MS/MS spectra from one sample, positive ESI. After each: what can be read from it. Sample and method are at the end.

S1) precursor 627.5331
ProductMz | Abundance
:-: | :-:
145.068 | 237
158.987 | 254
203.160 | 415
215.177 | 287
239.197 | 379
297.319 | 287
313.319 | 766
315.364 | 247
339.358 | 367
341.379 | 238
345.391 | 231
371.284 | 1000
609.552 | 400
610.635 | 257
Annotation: Composition C41H71O4+; not identified further. This scan alone may not settle the call. Eluted at 48.7 min.

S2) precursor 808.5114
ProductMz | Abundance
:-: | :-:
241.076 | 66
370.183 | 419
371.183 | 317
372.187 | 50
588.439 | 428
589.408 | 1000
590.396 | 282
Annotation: Best ion formula, uncertain: C48H69N3NaO6+. What was isolated is the M+2 isotope of that ion. (p = 0.68). Eluted at 45.8 min.

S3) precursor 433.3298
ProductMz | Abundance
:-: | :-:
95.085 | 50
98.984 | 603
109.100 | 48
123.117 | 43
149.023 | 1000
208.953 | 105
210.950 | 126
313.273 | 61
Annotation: Best ion formula, uncertain: C27H45O4+. (p = 0.58). Eluted at 46.6 min.
Ranked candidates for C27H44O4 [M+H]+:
- 2-O-decyl 1-O-nonyl benzene-1,2-dicarboxylate, CCCCCCCCCCOC(=O)c1ccccc1C(=O)OCCCCCCCCC: 16%
- none of these: 84%
Peak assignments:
- 313.273 = C19H37O3+
- 149.023 = C8H5O3+
- 123.117 = C9H15+
- 109.100 = C8H13+
- 95.085 = C7H11+

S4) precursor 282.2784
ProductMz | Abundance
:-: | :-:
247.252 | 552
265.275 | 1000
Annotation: Ion C18H36NO+, likely [M+H]+ of C18H35NO; structure open. Class: Fatty Acyls. This scan alone may not settle the call. (p = 0.90). Eluted at 49.8 min.

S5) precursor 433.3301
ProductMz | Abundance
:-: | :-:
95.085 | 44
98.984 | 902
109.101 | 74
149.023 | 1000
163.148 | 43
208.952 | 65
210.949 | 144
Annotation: Best ion formula, uncertain: C27H45O4+. Eluted at 48.2 min.

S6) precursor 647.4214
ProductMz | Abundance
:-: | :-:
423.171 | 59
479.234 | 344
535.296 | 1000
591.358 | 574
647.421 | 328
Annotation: Mass differences fit C4H8 to 591.358. Candidate ion formulas, none certain: C30H63O14+ 0.15. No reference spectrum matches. Eluted at 46.5 min.

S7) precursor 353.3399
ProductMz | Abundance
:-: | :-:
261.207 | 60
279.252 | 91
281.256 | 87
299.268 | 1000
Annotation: Best ion formula, uncertain: C23H45O2+. This scan alone may not settle the call. Eluted at 45.6 min.

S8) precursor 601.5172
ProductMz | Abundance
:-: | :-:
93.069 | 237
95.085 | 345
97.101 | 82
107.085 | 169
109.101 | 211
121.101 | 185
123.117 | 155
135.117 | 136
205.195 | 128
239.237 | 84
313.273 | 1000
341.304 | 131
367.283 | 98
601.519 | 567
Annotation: Best ion formula, uncertain: C39H69O4+. Eluted at 48.7 min.
Peak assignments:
- 601.519 = C39H69O4+ (precursor)
- 367.283 = C22H39O4+
- 341.304 = C21H41O3+
- 313.273 = C19H37O3+
- 239.237 = C16H31O+
- 205.195 = C15H25+
- 135.117 = C10H15+
- 123.117 = C9H15+
- 121.101 = C9H13+
- 109.101 = C8H13+
- 107.085 = C8H11+
- 97.101 = C7H13+
- 95.085 = C7H11+
- 93.069 = C7H9+

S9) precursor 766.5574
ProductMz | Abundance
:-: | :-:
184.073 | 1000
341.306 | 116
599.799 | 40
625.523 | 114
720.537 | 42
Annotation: Best ion formula, uncertain: C40H81NO10P+. (p = 0.83). Eluted at 49.7 min.
Peak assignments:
- 341.306 = C21H41O3+
- 184.073 = C5H15NO4P+

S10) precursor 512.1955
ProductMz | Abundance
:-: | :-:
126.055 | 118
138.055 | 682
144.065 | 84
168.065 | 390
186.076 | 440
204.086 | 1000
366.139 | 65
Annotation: Tentatively globo-H, CC(=O)NC1C(O)OC(CO)C(O)C1OC1OC(CO)C(O)C(O)C1OC1OC(C)C(O)C(O)C1O or a related isomer (C20H35NO15, [M+H-H2O]+). (p = 0.52). Eluted at 47.2 min.
Ranked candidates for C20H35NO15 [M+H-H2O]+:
- globo-H, CC(=O)NC1C(O)OC(CO)C(O)C1OC1OC(CO)C(O)C(O)C1OC1OC(C)C(O)C(O)C1O: 31%
- Glycan Le-X Trisaccharide, CC(=O)NC1C(O)OC(CO)C(OC2OC(CO)C(O)C(O)C2O)C1OC1OC(C)C(O)C(O)C1O: 8%
- Glycan Le-A Trisaccharide, CC(=O)NC1C(O)OC(CO)C(OC2OC(C)C(O)C(O)C2O)C1OC1OC(CO)C(O)C(O)C1O: 6%
- none of these: 55%
Peak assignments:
- 366.139 = C14H24NO10+
- 204.086 = C8H14NO5+
- 186.076 = C8H12NO4+
- 168.065 = C8H10NO3+
- 144.065 = C6H10NO3+
- 138.055 = C7H8NO2+
- 126.055 = C6H8NO2+

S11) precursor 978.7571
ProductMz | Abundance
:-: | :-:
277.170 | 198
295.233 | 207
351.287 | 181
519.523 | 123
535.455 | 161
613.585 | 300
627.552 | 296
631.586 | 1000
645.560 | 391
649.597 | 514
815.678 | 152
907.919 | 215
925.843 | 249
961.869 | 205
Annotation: Best ion formula, uncertain: C57H104NO11+. This scan alone may not settle the call. Eluted at 49.6 min.

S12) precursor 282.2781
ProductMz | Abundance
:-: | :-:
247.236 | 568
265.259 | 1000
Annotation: Best ion formula, uncertain: C18H36NO+. Much of the strong signal is not assigned to this ion. Eluted at 47.7 min.

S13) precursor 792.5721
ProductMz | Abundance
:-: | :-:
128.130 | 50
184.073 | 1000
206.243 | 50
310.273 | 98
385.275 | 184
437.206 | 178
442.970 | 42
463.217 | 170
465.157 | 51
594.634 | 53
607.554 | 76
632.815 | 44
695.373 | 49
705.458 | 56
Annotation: Probably PS 36:0, C42H82NO10P, as [M+H]+. This scan alone may not settle the call. (p = 0.82). Eluted at 47.5 min.
Peak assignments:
- 310.273 = C19H36NO2+
- 184.073 = C5H15NO4P+

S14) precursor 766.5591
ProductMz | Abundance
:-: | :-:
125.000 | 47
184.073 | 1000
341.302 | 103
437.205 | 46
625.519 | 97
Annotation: Best ion formula, uncertain: C40H81NO10P+. This scan alone may not settle the call. (p = 0.68). Eluted at 47.0 min.
Peak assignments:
- 184.073 = C5H15NO4P+
- 125.000 = C2H6O4P+

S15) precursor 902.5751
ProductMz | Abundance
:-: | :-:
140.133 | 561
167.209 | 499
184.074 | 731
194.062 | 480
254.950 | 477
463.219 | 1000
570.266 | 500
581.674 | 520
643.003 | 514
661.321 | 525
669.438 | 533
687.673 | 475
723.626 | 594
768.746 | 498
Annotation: Best ion formula, uncertain: C47H85NO13P+. This scan alone may not settle the call. Eluted at 47.4 min.

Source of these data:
Organism or sample type: Homo sapiens
Acquired on: LTQ Orbitrap Velos
Preparation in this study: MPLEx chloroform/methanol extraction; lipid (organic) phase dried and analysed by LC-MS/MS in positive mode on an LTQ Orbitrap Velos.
Treatment: MERS-CoV delta16 mutant infection
Time: 3 hours
Method: lipidomics, positive mode
Material: Calu-3 2B4 cells
Study: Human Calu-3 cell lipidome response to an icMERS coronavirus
